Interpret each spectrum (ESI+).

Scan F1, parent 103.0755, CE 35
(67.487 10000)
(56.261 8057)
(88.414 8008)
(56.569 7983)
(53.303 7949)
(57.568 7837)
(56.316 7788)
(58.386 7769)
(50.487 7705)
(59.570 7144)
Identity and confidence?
Ion formula C5H11O2+; adduct and structure open. This scan alone may not settle the call. Some main peaks are unassigned, so the spectrum may be mixed. RT = 7.0 min

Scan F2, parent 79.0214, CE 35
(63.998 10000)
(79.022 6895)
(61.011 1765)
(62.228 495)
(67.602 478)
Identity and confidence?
Precursor loses H2O to 61.011. [M+H]+ of C2H6OS: Dimethyl sulfoxide, C[S+](C)[O-]. RT = 7.0 min.
Ranked candidates for C2H6OS [M+H]+: 90% Dimethyl sulfoxide, C[S+](C)[O-] | 10% other

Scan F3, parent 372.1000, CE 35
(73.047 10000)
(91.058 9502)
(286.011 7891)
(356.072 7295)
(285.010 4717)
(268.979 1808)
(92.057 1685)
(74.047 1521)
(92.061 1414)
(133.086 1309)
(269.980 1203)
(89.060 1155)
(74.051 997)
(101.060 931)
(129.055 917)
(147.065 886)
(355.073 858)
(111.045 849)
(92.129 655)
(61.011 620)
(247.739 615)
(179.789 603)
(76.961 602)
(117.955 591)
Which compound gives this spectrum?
Low-mass fragments fit 133.086 C6H13O3+, 101.060 C5H9O2+, 89.060 C4H9O2+. No confident formula. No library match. RT = 7.0 min

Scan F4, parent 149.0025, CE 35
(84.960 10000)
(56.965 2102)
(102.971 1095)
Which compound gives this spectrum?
Likely calcium adduct ion: CaC5H5N2O+. The spectrum may be mixed. RT = 6.9 min

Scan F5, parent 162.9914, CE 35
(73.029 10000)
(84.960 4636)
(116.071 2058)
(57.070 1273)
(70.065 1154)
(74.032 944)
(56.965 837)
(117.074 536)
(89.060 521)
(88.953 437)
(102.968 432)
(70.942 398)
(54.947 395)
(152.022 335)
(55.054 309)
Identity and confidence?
No confident formula. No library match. The spectrum may be mixed. RT = 6.9 min

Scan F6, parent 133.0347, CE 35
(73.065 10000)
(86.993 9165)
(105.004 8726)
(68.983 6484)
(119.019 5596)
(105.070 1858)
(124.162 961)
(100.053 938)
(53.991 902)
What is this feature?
Likely magnesium adduct ion: MgC3H9O4+. The spectrum may be mixed. RT = 7.0 min

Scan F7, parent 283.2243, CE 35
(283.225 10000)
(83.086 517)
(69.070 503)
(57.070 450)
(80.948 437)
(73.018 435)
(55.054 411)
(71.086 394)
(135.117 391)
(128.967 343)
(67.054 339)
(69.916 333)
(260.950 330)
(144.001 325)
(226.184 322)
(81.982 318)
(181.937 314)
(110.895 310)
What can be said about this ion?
Ion formula C15H32NaO3+; adduct and structure open. Another ion of the same compound would help confirm this. RT = 7.0 min

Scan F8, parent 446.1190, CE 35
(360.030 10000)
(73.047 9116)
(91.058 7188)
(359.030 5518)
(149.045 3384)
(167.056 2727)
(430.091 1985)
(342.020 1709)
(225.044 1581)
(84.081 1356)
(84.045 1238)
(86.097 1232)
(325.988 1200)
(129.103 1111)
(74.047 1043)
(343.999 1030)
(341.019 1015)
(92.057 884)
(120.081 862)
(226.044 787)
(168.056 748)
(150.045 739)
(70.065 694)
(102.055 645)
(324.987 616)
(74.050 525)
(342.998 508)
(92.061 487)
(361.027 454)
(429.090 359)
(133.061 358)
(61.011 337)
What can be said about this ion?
Reads as siloxane background ion. RT = 7.0 min

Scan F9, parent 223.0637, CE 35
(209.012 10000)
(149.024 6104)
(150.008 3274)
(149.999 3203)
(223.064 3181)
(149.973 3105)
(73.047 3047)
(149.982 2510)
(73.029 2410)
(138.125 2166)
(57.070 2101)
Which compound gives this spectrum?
Low-mass fragments fit 73.029 C3H5O2+, 57.070 C4H9+. No confident formula. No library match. RT = 7.0 min

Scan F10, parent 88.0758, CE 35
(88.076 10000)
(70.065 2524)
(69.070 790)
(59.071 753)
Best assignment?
Precursor loses H2O to 70.065. Likely formula C4H9NO ([M+H]+, ion C4H10NO+). RT = 6.9 min.
Ranked candidates for C4H9NO [M+H]+: 33% 2-(1-Aziridinyl)ethanol, OCCN1CC1 | 5% 2-aminobut-3-en-2-ol, C=CC(C)(N)O | 4% 3-aminobut-3-en-2-ol, C=C(N)C(C)O | 58% other

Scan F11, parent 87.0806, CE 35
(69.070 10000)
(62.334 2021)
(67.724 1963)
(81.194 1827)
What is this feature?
Precursor loses H2O to 69.070. Ion formula C5H11O+; adduct and structure open. This scan alone may not settle the call. RT = 6.9 min.
Ranked candidates for C5H10O [M+H]+: 13% Cyclopentanol, OC1CCCC1 | 6% 2-methyl-3-buten-2-ol, C=CC(C)(C)O | 3% 2-Methyltetrahydrofuran, CC1CCCO1 | 78% other

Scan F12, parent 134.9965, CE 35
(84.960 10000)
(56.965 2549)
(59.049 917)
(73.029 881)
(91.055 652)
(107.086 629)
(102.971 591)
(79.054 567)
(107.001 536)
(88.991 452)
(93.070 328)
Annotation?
Likely calcium adduct ion: CaC2H7O4+. The spectrum may be mixed. RT = 6.9 min

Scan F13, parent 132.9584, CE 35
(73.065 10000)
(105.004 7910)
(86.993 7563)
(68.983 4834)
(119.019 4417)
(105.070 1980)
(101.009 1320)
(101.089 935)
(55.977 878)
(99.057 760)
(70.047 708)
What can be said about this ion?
No confident formula. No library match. The spectrum may be mixed. RT = 6.9 min

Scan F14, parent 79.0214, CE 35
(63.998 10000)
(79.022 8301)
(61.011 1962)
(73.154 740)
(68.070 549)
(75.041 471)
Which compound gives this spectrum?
Precursor loses H2O to 61.011. Ion formula C2H7OS+; adduct and structure open. RT = 6.9 min.
Ranked candidates for C2H6OS [M+H]+: 7% Dimethyl sulfoxide, C[S+](C)[O-] | 3% 2-Mercaptoethanol, OCCS | 90% other

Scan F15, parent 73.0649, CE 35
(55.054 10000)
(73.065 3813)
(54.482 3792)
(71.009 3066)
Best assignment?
Precursor loses H2O to 55.054. Likely formula C4H8O ([M+H]+, ion C4H9O+). This scan alone may not settle the call. RT = 6.9 min.
Ranked candidates for C4H8O [M+H]+: 23% 2-methylpropanal, CC(C)C=O | 22% Butanal, CCCC=O | 8% Cyclobutanol, OC1CCC1 | 7% Butanone, CCC(C)=O | 40% other

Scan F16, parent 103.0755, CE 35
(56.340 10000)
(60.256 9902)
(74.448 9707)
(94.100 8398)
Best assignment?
Tentative composition C5H11O2+. This scan alone may not settle the call. Some main peaks are unassigned, so the spectrum may be mixed. The spectrum may be mixed. RT = 6.9 min

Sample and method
Organism: Vibrio cholerae
Instrument: Thermo Fusion Orbitrap
Sample: method: rp pos; material: bacterial cells; strain: N16961 background; factor: mutanat; sample source: Bacterial origin
Project: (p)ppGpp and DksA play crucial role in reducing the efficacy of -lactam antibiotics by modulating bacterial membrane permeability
